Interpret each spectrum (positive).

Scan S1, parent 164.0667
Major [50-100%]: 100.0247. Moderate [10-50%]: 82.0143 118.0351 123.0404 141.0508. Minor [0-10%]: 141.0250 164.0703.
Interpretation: Probably not a sample metabolite as such: magnesium adduct ion, MgC6H10N3O+. Elutes at 14.5 min.

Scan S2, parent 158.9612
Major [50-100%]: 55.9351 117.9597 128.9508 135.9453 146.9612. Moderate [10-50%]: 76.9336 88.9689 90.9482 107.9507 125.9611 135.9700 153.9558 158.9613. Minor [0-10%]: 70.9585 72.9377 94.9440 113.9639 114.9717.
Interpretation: Likely inorganic or metal-containing ion. Elutes at 14.5 min.

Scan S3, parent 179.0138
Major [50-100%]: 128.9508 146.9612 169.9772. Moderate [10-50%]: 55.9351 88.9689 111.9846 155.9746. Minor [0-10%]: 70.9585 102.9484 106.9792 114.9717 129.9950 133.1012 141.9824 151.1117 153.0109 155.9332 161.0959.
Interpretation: Likely inorganic or metal-containing ion. Elutes at 14.5 min.

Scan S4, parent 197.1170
Major [50-100%]: 179.1066 [C11H15O2+ (H2O lost)] 197.1172 [C11H17O3+ precursor]. Moderate [10-50%]: 95.0860 [C7H11+] 107.0858 [C8H11+ (C3H6O3 lost)] 109.1014 [C8H13+ (C3H4O3 lost)] 113.9639 114.9643 119.0858 [C9H11+ (C2H6O3 lost)] 123.0806 [C8H11O+ (C3H6O2 lost)] 131.9741 133.1012 [C10H13+ (CH2O2 + H2O lost)] 135.1168 [C10H15+ (CH2O3 lost)] 137.0962 [C9H13O+ (C2H4O2 lost)] 151.1119 [C10H15O+ (CH2O2 lost)] 154.9902 155.9742 161.0959 [C11H13O+ (2 H2O lost)] 165.0909 [C10H13O2+ (CH4O lost)].
Interpretation: [M+H]+ of C11H16O3; a weak lead is Loliolide, CC1(C)CC(O)CC2(C)OC(=O)C=C12 or something close to it. Class: Benzofurans. Elutes at 14.5 min.
Candidates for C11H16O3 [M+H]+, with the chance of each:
- Loliolide, CC1(C)CC(O)CC2(C)OC(=O)C=C12 (36%)
- none of these (64%)

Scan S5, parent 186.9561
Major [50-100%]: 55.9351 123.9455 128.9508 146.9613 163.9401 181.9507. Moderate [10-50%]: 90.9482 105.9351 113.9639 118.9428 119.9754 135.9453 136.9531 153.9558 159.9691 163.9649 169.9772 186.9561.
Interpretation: Likely inorganic or metal-containing ion. Elutes at 14.5 min.

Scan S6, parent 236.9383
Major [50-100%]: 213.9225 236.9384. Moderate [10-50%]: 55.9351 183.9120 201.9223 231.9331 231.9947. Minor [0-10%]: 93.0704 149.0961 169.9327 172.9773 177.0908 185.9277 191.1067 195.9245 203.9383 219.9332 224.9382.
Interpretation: Likely inorganic or metal-containing ion. Elutes at 14.5 min.

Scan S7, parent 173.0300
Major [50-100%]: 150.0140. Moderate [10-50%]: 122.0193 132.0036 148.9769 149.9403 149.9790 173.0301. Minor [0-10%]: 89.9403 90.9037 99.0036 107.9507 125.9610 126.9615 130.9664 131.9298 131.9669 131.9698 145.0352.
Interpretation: Likely inorganic or metal-containing ion. A better scan would help confirm this. Elutes at 14.5 min.

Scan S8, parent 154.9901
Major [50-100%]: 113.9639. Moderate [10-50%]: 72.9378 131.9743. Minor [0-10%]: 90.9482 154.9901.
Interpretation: Likely inorganic or metal-containing ion. Elutes at 14.5 min.

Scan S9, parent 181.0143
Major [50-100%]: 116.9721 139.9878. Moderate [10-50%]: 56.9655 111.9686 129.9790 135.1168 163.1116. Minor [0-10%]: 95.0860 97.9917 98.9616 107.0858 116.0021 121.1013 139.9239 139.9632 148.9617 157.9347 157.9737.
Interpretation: Likely inorganic or metal-containing ion. Elutes at 14.5 min.

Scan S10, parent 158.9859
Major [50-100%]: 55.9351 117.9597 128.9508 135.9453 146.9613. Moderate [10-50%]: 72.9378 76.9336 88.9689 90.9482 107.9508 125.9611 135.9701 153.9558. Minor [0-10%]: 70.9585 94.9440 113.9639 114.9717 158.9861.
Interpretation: Likely inorganic or metal-containing ion. Elutes at 14.5 min.

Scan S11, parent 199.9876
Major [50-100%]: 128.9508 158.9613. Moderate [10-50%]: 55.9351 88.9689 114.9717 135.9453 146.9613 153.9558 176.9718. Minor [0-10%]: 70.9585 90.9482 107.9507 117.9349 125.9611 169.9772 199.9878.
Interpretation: Likely inorganic or metal-containing ion. Elutes at 14.5 min.

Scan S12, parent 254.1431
Major [50-100%]: 198.0808 [C7H12N5S+ (*Nc1nc(NC2CC2)nc(SC)n1)] 254.1431 [C11H20N5S+ precursor].
Interpretation: Likely Irgarol, CSc1nc(NC2CC2)nc(NC(C)(C)C)n1 (C11H19N5S, [M+H]+). Elutes at 14.5 min.
Candidates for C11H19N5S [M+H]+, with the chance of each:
- Irgarol, CSc1nc(NC2CC2)nc(NC(C)(C)C)n1 (84%)
- none of these (16%)

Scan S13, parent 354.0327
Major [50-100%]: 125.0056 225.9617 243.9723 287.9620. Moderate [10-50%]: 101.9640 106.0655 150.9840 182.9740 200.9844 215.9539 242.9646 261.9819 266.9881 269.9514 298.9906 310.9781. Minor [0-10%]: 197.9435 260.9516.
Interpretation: Likely inorganic or metal-containing ion. Elutes at 14.5 min.

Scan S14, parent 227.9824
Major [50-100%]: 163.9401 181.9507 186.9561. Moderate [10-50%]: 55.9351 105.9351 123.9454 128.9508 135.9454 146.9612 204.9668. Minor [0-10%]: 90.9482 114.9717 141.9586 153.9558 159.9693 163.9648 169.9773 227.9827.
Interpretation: Likely inorganic or metal-containing ion. Elutes at 14.5 min.

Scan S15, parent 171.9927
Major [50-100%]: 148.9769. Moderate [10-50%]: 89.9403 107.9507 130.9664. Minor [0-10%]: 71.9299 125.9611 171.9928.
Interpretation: Likely inorganic or metal-containing ion. Elutes at 14.6 min.

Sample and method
Organism listed for the study: Synechococcus and Environmental
Acquired on: Q-Exactive HF
Preparation in this study: DOM extracted on PPL solid phase; LC-MS/MS on Q-Exactive HF in positive mode, data-dependent MS2.
Run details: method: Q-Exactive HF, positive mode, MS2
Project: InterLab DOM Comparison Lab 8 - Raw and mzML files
